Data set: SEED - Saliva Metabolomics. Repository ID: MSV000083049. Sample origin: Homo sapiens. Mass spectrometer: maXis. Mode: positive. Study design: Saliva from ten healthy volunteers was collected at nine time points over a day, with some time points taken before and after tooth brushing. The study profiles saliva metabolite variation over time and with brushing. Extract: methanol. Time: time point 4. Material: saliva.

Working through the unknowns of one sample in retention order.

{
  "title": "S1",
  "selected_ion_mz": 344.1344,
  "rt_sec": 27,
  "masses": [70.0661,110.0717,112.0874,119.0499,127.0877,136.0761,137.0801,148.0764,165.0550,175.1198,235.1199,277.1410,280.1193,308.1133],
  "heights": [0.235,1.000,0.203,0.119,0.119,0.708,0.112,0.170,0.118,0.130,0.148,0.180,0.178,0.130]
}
Precursor loses 2 H2O to 308.1133, CH2O2 + H2O to 280.1193. Low-mass fragments fit 127.0877 C6H11N2O+, 70.0661 C4H8N+. No formula scored well. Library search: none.

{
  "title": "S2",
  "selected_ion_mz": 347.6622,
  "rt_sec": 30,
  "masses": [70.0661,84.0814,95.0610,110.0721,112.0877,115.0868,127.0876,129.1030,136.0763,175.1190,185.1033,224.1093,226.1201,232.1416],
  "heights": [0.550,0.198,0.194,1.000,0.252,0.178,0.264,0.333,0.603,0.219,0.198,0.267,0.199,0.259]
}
Low-mass fragments fit 127.0876 C6H11N2O+, 115.0868 C5H11N2O+, 95.0610 C5H7N2+, 84.0814 C5H10N+, 70.0661 C4H8N+. No formula scored well. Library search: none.

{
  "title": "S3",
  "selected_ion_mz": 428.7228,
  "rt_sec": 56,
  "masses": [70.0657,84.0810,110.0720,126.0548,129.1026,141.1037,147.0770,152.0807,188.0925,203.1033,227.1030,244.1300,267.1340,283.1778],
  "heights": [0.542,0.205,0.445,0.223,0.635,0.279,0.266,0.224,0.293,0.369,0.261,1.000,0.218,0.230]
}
Low-mass fragments fit 147.0770 C5H11N2O3+, 141.1037 C7H13N2O+, 84.0810 C5H10N+, 70.0657 C4H8N+. No formula scored well. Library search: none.

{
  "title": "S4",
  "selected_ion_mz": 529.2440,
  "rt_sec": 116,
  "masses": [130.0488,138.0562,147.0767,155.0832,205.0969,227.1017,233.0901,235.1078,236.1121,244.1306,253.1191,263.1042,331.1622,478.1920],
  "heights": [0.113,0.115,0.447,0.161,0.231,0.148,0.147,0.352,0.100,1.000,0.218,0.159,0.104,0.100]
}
Low-mass fragments fit 147.0767 C5H11N2O3+, 138.0562 C7H8NO2+. No formula scored well. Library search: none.

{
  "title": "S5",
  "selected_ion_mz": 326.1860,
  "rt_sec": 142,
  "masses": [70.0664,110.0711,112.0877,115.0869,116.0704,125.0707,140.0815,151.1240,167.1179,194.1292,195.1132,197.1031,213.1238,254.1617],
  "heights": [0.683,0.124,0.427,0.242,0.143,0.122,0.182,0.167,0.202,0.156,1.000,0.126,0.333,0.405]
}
Low-mass fragments fit 151.1240 C9H15N2+, 116.0704 C5H10NO2+, 115.0869 C5H11N2O+, 110.0711 C5H8N3+, 70.0664 C4H8N+. Candidate ion formulas, none certain: C19H24N3O2+ (69% of fragment height). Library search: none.

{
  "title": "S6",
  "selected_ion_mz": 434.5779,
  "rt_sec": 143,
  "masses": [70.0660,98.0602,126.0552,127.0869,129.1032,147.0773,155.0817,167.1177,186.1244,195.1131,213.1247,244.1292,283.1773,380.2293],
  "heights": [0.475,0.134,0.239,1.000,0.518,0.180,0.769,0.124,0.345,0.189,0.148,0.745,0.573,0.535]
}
Low-mass fragments fit 70.0660 C4H8N+. No formula scored well. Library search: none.

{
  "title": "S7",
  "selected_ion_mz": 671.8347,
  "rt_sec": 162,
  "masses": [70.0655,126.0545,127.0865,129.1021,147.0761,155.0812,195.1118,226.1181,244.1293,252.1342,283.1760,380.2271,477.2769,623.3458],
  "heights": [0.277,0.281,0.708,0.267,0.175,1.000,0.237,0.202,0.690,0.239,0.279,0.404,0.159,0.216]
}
Low-mass fragments fit 147.0761 C5H11N2O3+, 70.0655 C4H8N+. No formula scored well. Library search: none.

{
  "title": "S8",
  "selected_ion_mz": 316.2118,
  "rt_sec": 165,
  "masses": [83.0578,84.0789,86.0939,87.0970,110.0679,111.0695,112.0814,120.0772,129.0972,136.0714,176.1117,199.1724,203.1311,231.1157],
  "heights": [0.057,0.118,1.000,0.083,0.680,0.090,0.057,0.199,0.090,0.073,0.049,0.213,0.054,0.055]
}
The ion is C16H30NO5+. This scan alone may not settle the call. Some main peaks are unassigned, so the spectrum may be mixed.

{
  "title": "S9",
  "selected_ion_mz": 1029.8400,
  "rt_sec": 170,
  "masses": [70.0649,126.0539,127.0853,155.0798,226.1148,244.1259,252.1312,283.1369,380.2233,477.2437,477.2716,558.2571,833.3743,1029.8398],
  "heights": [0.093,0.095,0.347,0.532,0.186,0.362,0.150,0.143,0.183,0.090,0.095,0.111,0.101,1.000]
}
Low-mass fragments fit 70.0649 C4H8N+. No formula scored well. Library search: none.

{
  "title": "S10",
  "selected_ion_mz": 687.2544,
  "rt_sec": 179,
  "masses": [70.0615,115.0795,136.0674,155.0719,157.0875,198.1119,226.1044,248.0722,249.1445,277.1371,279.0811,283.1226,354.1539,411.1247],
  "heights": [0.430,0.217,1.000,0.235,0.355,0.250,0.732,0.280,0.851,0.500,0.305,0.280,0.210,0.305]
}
Low-mass fragments fit 157.0875 C8H13O3+, 155.0719 C8H11O3+. No formula scored well. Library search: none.

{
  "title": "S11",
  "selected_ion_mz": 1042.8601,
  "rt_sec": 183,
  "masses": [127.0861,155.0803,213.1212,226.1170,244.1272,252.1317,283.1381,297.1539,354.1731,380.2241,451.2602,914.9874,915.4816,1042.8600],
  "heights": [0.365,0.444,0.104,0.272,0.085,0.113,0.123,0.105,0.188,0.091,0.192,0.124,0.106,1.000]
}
No formula scored well. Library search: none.

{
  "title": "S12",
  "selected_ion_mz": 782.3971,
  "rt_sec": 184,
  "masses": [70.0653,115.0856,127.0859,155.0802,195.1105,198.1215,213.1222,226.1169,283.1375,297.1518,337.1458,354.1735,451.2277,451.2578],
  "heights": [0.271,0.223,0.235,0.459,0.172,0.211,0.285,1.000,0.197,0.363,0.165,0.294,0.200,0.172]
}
Low-mass fragments fit 70.0653 C4H8N+. No formula scored well. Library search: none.

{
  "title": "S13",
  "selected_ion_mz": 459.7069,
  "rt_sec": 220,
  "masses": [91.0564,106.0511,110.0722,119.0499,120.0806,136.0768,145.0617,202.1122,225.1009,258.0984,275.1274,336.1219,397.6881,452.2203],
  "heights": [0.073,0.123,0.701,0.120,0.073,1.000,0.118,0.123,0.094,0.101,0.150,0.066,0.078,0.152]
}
Low-mass fragments fit 136.0768 C8H10NO+, 106.0511 C3H8NO3+. No formula scored well. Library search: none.

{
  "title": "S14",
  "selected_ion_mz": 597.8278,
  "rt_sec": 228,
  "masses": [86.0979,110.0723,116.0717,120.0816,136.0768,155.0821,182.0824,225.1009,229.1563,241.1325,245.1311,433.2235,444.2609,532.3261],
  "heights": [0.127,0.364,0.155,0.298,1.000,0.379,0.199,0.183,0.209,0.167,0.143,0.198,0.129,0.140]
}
Low-mass fragments fit 136.0768 C8H10NO+, 120.0816 C8H10N+, 116.0717 C5H10NO2+, 86.0979 C5H12N+. No formula scored well. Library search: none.

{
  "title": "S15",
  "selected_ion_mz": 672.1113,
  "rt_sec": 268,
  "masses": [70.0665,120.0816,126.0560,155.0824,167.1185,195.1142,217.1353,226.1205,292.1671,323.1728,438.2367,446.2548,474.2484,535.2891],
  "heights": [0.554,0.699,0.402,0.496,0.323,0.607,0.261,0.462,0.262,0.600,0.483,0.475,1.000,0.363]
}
Low-mass fragments fit 126.0560 C6H8NO2+, 120.0816 C8H10N+, 70.0665 C4H8N+. No formula scored well. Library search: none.

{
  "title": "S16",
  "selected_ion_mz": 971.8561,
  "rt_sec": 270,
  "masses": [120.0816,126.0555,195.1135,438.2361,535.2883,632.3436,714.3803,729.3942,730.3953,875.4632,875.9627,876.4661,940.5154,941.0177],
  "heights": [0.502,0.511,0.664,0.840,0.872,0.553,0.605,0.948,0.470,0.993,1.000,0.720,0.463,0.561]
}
Low-mass fragments fit 120.0816 C8H10N+. No formula scored well. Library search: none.

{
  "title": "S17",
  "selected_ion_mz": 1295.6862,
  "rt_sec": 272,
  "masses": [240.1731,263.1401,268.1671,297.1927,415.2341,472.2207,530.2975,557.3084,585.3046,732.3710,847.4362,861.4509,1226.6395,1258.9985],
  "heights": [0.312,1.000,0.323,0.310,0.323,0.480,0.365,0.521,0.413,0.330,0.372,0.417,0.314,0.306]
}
No formula scored well. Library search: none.

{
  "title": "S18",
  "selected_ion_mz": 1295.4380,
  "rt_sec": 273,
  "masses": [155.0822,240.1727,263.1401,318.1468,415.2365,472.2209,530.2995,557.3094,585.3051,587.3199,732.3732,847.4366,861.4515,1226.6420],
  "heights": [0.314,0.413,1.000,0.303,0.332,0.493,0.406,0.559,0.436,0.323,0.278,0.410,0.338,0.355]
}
No formula scored well. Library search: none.

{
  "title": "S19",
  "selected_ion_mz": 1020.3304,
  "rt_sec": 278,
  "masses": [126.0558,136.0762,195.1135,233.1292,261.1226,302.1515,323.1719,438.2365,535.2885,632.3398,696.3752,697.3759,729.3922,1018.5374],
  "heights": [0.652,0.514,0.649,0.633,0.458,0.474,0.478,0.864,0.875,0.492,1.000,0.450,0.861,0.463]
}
No formula scored well. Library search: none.

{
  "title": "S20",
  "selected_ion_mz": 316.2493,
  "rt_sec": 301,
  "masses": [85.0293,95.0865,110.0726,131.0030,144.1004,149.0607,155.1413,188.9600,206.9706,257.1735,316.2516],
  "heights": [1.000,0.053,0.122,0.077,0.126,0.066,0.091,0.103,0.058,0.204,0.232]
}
Low-mass fragments fit 95.0865 C7H11+, 85.0293 C4H5O2+. Candidate ion formulas, none certain: C17H34NO4+ (49% of fragment height). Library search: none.

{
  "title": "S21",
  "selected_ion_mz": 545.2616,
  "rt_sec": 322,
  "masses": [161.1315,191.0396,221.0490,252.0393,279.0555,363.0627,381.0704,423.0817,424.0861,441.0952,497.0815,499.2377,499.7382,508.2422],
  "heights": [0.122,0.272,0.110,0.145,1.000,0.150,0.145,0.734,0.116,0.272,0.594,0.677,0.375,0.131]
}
No formula scored well. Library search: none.

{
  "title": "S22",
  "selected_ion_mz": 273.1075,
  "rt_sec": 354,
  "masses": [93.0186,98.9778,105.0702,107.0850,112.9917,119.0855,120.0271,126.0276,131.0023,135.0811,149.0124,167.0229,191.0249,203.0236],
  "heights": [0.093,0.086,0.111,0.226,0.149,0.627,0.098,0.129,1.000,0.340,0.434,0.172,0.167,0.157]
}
Low-mass fragments fit 119.0855 C9H11+, 105.0702 C8H9+. No formula scored well. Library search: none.

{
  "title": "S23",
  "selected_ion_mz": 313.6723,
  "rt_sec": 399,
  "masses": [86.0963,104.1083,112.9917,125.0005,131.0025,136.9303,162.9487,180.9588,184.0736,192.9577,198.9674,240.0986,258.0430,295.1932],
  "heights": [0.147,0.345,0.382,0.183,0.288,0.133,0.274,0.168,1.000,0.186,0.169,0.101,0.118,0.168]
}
Low-mass fragments fit 104.1083 C5H14NO+, 86.0963 C5H12N+. No formula scored well. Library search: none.

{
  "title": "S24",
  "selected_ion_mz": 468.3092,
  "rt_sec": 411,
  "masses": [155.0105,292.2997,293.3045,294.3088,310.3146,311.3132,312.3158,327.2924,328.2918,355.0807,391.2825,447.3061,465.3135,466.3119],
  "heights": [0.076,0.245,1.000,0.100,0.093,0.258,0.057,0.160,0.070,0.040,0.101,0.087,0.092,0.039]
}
The ion is C22H47NO7P+. This scan alone may not settle the call.
